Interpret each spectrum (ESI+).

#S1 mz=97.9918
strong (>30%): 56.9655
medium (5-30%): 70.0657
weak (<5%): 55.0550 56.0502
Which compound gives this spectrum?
Likely inorganic or metal-containing ion. Estimated probability 0.80. Eluted at 5.7 min.

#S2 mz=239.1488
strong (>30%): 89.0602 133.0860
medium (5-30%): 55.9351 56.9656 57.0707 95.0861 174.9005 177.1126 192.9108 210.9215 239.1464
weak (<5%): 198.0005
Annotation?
Likely pentaethylene glycol, OCCOCCOCCOCCOCCO (C10H22O6, [M+H]+). Likely class: Organooxygen compounds. Estimated probability 0.89. Eluted at 5.8 min.
Possible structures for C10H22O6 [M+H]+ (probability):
0.89 pentaethylene glycol, OCCOCCOCCOCCOCCO
0.11 not listed
Annotated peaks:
m/z 177.1126 C8H17O4+ loss of C2H6O2
m/z 133.0860 C6H13O3+
m/z 95.0861 C7H11+
m/z 89.0602 C4H9O2+
m/z 57.0707 C4H9+

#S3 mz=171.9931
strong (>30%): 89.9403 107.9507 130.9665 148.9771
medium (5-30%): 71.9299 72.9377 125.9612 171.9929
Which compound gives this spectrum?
Likely inorganic or metal-containing ion. Estimated probability 0.80. Eluted at 5.6 min.

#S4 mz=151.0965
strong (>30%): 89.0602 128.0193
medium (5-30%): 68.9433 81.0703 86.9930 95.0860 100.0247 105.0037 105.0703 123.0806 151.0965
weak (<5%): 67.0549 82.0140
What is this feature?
Likely Triethylene glycol, OCCOCCOCCO (C6H14O4, [M+H]+). Likely class: Organooxygen compounds. Estimated probability 0.77. Eluted at 5.6 min.
Possible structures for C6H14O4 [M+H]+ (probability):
0.77 Triethylene glycol, OCCOCCOCCO
0.23 not listed
Annotated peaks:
m/z 151.0965 C6H15O4+ precursor
m/z 89.0602 C4H9O2+ loss of C2H6O2
m/z 67.0549 C5H7+ loss of CH8O4

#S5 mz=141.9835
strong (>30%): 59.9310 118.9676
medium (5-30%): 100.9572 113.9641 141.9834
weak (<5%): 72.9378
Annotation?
Likely inorganic or metal-containing ion. Estimated probability 0.80. Eluted at 5.6 min.

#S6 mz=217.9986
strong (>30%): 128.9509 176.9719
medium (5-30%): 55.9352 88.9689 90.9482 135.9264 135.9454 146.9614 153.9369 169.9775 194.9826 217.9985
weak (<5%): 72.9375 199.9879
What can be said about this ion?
Likely inorganic or metal-containing ion. Estimated probability 0.80. Eluted at 5.8 min.

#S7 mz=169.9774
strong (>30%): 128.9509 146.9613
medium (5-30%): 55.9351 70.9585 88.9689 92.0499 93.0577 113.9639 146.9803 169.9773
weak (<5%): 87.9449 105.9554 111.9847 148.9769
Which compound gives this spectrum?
Likely inorganic or metal-containing ion. Estimated probability 0.80. Eluted at 5.6 min.

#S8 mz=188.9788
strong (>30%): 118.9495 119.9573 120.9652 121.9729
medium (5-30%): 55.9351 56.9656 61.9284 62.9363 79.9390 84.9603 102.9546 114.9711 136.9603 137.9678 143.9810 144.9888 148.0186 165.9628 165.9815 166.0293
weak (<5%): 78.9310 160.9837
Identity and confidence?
Likely inorganic or metal-containing ion. Estimated probability 0.80. Eluted at 5.6 min.

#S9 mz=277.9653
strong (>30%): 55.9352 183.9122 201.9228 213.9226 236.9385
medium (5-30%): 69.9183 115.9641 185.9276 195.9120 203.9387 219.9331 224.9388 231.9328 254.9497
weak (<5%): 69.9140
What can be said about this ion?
Likely inorganic or metal-containing ion. Estimated probability 0.80. Eluted at 5.7 min.

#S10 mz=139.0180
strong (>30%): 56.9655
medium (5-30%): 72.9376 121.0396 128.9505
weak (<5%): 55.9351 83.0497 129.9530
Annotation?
Probably not a sample metabolite as such: calcium adduct ion, CaC4H7N2O+. Estimated probability 0.92. Eluted at 5.7 min.

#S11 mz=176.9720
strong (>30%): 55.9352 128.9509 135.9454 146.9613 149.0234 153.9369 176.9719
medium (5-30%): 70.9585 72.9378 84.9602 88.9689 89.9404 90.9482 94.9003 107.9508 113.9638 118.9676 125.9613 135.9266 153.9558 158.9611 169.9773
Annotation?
Likely inorganic or metal-containing ion. Estimated probability 0.80. Eluted at 5.7 min.

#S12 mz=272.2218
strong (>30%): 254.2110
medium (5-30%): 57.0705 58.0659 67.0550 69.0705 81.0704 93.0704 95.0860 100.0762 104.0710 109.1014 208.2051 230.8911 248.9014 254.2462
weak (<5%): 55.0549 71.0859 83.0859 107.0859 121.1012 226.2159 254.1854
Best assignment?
Likely formula C15H29NO3 ([M+H]+, ion C15H30NO3+). Eluted at 5.6 min.

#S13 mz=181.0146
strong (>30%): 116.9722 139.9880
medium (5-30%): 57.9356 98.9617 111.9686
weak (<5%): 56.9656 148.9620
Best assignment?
Likely inorganic or metal-containing ion. Estimated probability 0.80. Eluted at 5.6 min.

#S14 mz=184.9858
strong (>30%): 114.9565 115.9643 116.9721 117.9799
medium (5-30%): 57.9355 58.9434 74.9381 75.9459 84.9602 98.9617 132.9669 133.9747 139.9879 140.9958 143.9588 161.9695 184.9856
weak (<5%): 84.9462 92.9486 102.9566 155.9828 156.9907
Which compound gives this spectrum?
Likely inorganic or metal-containing ion. Estimated probability 0.80. Eluted at 5.8 min.

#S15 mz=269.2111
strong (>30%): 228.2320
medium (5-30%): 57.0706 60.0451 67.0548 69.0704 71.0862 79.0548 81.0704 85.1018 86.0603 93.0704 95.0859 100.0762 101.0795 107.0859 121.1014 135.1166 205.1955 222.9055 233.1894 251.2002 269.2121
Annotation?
Composition C16H29O3+; not identified further. Eluted at 5.6 min.

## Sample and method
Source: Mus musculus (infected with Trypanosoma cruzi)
MS platform: Q Exactive
Treatment: benznidazole
Method: polar C18, positive mode, Q Exactive
Health: chronic Chagas disease
Latitude and longitude as deposited: 35.19 N, 97.44 W
Material: blood plasma
Extract: methanol (100%)
Title: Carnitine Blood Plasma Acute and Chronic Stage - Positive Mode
